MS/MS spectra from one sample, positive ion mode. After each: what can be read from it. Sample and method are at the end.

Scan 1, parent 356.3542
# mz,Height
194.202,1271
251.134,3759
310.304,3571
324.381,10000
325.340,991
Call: Ion formula C22H46NO2+; adduct and structure open. Much of the strong signal is not assigned to this ion. Eluted at 26.2 min.

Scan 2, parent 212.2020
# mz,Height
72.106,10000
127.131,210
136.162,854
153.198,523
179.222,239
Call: Tentative composition C13H26NO+. Much of the strong signal is not assigned to this ion. Eluted at 26.1 min.

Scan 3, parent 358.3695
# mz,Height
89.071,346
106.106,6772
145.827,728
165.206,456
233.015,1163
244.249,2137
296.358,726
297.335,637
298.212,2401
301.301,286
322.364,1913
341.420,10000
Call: Tentative composition C22H48NO2+. This scan alone may not settle the call. Much of the strong signal is not assigned to this ion. Eluted at 25.8 min.

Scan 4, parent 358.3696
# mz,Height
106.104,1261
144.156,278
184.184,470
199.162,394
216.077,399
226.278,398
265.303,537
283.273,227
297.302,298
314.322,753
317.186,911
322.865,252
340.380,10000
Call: Tentative composition C22H48NO2+. Eluted at 25.7 min.

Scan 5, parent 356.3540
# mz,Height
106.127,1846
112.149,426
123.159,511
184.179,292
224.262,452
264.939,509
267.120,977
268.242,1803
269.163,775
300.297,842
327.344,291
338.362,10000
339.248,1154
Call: Tentative composition C22H46NO2+. Much of the strong signal is not assigned to this ion. Eluted at 25.7 min.

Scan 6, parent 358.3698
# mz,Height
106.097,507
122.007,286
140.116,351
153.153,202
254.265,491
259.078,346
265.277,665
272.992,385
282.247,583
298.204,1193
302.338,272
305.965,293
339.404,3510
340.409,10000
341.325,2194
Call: Tentative composition C22H48NO2+. Eluted at 26.2 min.

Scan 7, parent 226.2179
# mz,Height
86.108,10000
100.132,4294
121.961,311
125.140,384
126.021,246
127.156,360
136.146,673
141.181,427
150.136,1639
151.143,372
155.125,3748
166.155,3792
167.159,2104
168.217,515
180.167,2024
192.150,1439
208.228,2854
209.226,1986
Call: Tentative composition C14H28NO+. This scan alone may not settle the call. Much of the strong signal is not assigned to this ion. Eluted at 26.3 min.

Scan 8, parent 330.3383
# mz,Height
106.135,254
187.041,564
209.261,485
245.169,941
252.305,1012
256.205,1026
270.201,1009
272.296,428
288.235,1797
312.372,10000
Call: Tentative composition C20H44NO2+. Much of the strong signal is not assigned to this ion. Eluted at 26.0 min.

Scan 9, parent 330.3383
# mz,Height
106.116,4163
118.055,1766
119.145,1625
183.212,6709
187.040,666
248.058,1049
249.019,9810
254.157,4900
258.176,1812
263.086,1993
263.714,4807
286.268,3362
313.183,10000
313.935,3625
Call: Tentative composition C20H44NO2+. Much of the strong signal is not assigned to this ion. Eluted at 25.6 min.

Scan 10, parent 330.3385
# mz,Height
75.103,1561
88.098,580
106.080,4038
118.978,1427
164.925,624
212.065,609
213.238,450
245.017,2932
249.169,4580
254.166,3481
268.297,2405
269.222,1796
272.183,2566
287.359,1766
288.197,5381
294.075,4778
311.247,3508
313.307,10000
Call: Tentative composition C20H44NO2+. Much of the strong signal is not assigned to this ion. Eluted at 26.3 min.

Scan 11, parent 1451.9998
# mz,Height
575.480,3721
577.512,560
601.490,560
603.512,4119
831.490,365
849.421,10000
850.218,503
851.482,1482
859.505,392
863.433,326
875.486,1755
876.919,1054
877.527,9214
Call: Tentative composition C79H146NaO17P2+. This scan alone may not settle the call. Much of the strong signal is not assigned to this ion. Eluted at 25.7 min.

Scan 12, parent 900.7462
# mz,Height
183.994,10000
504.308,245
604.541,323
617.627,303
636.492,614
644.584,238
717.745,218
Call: Tentative composition C52H103NO8P+. Eluted at 26.0 min.

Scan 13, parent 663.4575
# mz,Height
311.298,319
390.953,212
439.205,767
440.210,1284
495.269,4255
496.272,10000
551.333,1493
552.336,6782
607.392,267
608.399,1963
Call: [M+H]+ of C42H63O4P, probably Tris(2,4-di-tert-butylphenyl)phosphate, CC(C)(C)c1ccc(OP(=O)(Oc2ccc(C(C)(C)C)cc2C(C)(C)C)Oc2ccc(C(C)(C)C)cc2C(C)(C)C)c(C(C)(C)C)c1. Eluted at 26.2 min.

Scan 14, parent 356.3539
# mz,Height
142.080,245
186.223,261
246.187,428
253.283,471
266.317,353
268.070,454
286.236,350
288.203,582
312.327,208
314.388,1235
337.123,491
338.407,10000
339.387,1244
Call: Tentative composition C22H46NO2+. Much of the strong signal is not assigned to this ion. Eluted at 26.0 min.

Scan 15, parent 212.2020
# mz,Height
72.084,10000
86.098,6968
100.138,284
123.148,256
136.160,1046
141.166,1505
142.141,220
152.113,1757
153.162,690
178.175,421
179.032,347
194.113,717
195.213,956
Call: Likely formula C13H25NO ([M+H]+, ion C13H26NO+). Much of the strong signal is not assigned to this ion. Eluted at 25.6 min.

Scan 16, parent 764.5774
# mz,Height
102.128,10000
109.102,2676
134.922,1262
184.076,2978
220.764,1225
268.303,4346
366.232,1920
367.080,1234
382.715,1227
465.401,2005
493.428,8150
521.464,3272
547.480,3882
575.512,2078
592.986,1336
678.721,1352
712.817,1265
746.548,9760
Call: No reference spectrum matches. Formula: undetermined. By mass alone: 102.128 C6H16N+. Eluted at 26.1 min.

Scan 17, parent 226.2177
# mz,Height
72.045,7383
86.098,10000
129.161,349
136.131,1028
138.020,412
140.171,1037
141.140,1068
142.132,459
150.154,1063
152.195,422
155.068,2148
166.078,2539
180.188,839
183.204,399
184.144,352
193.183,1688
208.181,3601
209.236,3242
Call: Tentative composition C14H28NO+. Estimated probability 0.79. Eluted at 25.9 min.
Fragment ions: m/z 72.045 C3H6NO+; m/z 86.098 C5H12N+

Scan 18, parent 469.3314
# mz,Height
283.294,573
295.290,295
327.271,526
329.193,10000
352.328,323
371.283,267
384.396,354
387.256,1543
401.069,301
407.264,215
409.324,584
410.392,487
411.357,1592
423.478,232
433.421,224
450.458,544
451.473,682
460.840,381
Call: Tentative composition C28H46NaO4+. This scan alone may not settle the call. Much of the strong signal is not assigned to this ion. Eluted at 26.3 min.

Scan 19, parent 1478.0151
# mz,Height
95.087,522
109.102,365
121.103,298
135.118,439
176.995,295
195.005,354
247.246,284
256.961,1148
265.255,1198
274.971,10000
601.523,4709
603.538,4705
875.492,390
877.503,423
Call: A weak lead: CL 72:5, C81H148O17P2, [M+Na]+. Estimated probability 0.58. Eluted at 25.6 min.
Fragment ions: m/z 95.087 C7H11+; m/z 135.118 C10H15+; m/z 256.961 C3H8NaO8P2+; m/z 265.255 C18H33O+; m/z 274.971 C3H10NaO9P2+

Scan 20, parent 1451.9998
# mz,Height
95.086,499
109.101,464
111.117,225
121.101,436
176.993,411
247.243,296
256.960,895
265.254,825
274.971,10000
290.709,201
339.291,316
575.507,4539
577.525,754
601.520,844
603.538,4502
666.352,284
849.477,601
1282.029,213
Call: Likely formula C79H146O17P2 ([M+Na]+, ion C79H146NaO17P2+). Class: Glycerophospholipids. Estimated probability 0.77. Eluted at 25.7 min.
Fragment ions: m/z 95.086 C7H11+; m/z 109.101 C8H13+; m/z 121.101 C9H13+; m/z 176.993 C3H7NaO5P+; m/z 256.960 C3H8NaO8P2+; m/z 265.254 C18H33O+; m/z 274.971 C3H10NaO9P2+

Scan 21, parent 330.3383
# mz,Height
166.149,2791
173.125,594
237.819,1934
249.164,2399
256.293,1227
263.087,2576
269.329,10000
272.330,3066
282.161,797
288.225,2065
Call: Tentative composition C20H44NO2+. Eluted at 25.8 min.

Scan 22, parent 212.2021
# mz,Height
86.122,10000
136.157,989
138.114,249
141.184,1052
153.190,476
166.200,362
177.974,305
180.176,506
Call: Tentative composition C13H26NO+. Much of the strong signal is not assigned to this ion. Eluted at 26.2 min.

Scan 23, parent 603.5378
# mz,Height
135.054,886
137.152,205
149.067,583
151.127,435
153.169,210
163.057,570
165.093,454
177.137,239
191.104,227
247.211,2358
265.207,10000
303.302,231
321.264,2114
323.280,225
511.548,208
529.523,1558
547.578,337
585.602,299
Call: Ion formula C39H71O4+; adduct and structure open. This scan alone may not settle the call. Much of the strong signal is not assigned to this ion. Eluted at 25.9 min.

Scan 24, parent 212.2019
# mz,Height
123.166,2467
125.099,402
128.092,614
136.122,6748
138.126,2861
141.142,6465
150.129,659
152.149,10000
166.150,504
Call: Tentative composition C13H26NO+. This scan alone may not settle the call. Much of the strong signal is not assigned to this ion. Eluted at 25.8 min.

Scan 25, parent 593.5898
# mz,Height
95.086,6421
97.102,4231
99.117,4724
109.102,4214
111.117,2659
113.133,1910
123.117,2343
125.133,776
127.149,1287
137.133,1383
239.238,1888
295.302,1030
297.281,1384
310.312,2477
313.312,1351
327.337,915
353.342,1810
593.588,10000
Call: Tentative composition C39H77O3+. Another ion of the same compound would help confirm this. Estimated probability 0.57. Eluted at 26.0 min.
Fragment ions: m/z 95.086 C7H11+; m/z 97.102 C7H13+; m/z 99.117 C7H15+; m/z 109.102 C8H13+; m/z 111.117 C8H15+; m/z 113.133 C8H17+; m/z 123.117 C9H15+; m/z 125.133 C9H17+; m/z 127.149 C9H19+; m/z 137.133 C10H17+; m/z 239.238 C16H31O+; m/z 295.302 C20H39O+; m/z 297.281 C19H37O2+; m/z 313.312 C20H41O2+; m/z 593.588 C39H77O3+ (precursor)

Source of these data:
Sample origin: Homo sapiens
Acquired on: LTQ Orbitrap Velos
Preparation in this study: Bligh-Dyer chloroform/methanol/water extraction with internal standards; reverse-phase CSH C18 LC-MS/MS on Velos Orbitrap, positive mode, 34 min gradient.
Material: cells
Strain: HEK293T
Time: 48 h
Treatment: viral protein NSP12 plasmid
Dataset: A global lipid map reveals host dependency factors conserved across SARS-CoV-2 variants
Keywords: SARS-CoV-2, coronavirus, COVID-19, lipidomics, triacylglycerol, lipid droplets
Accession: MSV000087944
